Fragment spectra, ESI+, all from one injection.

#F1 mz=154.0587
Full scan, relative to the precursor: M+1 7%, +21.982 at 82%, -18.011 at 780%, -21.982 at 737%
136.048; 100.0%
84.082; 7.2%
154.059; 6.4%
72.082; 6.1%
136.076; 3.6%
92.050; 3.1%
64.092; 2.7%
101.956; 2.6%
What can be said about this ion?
Likely formula C4H9N3O2 ([M+Na]+, ion C4H9N3NaO2+). Retention 13 s.
Structure candidates for C4H9N3O2 [M+Na]+, most likely first: Creatine, CN(CC(=O)O)C(=N)N, p=30% | 2-carbamimidamidopropanoic acid, CC(NC(=N)N)C(=O)O, p=8% | something else, p=62%
Peak formulas, by exact mass: 154.059 C4H9N3NaO2+ (precursor) | 136.048 C4H7N3NaO+ (H2O lost)

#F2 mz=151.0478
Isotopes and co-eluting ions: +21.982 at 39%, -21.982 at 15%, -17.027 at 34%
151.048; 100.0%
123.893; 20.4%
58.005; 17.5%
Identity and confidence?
Ion formula probably C5H8N2NaO2+. Another ion of the same compound would help confirm this. Retention 13 s.

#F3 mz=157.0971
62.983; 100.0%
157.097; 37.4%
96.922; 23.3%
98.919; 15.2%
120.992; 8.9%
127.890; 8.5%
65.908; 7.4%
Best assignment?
Reads as inorganic or metal-containing ion. The spectrum may be mixed. Retention 13 s.

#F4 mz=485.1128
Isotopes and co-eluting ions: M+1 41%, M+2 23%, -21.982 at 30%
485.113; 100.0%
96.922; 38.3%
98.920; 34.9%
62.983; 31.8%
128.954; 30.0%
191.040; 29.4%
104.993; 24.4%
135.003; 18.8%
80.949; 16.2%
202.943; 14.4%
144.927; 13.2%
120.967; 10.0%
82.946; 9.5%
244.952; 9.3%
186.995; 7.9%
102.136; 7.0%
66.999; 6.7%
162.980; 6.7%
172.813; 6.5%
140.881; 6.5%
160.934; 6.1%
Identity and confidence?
Ion formula probably C23H21F3N2NaO3S+. Another ion of the same compound would help confirm this. Retention 14 s.

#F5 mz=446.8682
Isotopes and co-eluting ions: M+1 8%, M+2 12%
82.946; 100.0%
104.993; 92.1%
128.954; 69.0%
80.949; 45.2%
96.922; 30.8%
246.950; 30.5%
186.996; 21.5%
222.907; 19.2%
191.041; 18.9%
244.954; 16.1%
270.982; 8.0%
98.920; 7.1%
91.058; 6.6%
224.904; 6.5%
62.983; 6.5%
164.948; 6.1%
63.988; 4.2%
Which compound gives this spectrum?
Reads as inorganic or metal-containing ion. Retention 14 s.

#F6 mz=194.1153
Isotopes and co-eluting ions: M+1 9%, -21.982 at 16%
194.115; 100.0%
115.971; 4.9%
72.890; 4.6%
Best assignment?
Ion formula probably C9H17NNaO2+. This scan alone may not settle the call. Retention 14 s.

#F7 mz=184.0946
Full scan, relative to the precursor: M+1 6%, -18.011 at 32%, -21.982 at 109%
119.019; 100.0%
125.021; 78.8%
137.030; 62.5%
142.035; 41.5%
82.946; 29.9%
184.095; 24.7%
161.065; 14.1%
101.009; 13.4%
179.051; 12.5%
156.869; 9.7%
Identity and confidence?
The ion is C7H15NNaO3+. Some main peaks are unassigned, so the spectrum may be mixed. Retention 15 s.

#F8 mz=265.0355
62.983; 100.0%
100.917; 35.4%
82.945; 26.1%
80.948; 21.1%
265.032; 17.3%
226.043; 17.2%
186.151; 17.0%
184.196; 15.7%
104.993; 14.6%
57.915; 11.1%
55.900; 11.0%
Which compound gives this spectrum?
Reads as inorganic or metal-containing ion. The spectrum may be mixed. Retention 15 s.

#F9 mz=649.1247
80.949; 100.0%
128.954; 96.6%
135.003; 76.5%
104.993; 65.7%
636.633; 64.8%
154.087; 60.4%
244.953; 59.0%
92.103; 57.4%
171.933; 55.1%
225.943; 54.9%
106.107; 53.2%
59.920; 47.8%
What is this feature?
Reads as inorganic or metal-containing ion. This scan alone may not settle the call. The spectrum may be mixed. Retention 15 s.

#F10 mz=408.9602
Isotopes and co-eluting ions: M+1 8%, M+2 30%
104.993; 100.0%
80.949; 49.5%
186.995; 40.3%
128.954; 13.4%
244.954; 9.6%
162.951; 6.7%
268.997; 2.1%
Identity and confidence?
Likely salt cluster ion: C8H12O8ClNa6+. Retention 15 s.

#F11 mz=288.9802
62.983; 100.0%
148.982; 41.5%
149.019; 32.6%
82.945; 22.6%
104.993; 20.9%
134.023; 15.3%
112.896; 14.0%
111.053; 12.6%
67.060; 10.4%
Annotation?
Reads as inorganic or metal-containing ion. The spectrum may be mixed. Retention 16 s.

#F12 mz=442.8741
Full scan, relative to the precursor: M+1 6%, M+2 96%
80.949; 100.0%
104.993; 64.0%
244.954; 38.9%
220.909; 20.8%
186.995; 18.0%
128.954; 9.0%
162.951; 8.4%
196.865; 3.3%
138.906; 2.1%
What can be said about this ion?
Reads as inorganic or metal-containing ion. Retention 17 s.

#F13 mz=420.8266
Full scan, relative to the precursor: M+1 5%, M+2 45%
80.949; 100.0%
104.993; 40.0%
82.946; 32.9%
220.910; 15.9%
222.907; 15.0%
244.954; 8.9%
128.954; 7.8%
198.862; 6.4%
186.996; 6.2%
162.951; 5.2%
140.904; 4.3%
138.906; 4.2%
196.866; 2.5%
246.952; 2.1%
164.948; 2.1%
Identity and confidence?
Reads as inorganic or metal-containing ion. Retention 17 s.

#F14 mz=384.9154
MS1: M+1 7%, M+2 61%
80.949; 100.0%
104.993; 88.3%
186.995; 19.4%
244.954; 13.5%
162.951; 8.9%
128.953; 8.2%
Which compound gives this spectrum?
Likely salt cluster ion: C6H9O6Cl2Na6+. Retention 17 s.

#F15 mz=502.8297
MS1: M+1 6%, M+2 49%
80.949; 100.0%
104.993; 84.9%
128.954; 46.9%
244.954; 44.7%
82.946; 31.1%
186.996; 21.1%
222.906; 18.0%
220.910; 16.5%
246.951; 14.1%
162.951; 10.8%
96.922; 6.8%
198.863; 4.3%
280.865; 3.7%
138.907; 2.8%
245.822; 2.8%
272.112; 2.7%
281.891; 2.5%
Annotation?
Reads as inorganic or metal-containing ion. Retention 18 s.

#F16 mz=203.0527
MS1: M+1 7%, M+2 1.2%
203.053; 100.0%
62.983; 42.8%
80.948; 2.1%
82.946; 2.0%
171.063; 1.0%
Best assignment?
Reads as inorganic or metal-containing ion. Retention 18 s.

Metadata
Sample origin: Homo sapiens
Mass spectrometer: Thermo Scientific Q Exactive Orbitrap
Sample metadata: method: lipidomics positive mode; material: cerebrospinal fluid; treatment: intracerebroventricular transplantation of allogeneic neural stem cells; time: 1 month after transplantation; clinical group: secondary progressive multiple sclerosis; time group: FU1
Project: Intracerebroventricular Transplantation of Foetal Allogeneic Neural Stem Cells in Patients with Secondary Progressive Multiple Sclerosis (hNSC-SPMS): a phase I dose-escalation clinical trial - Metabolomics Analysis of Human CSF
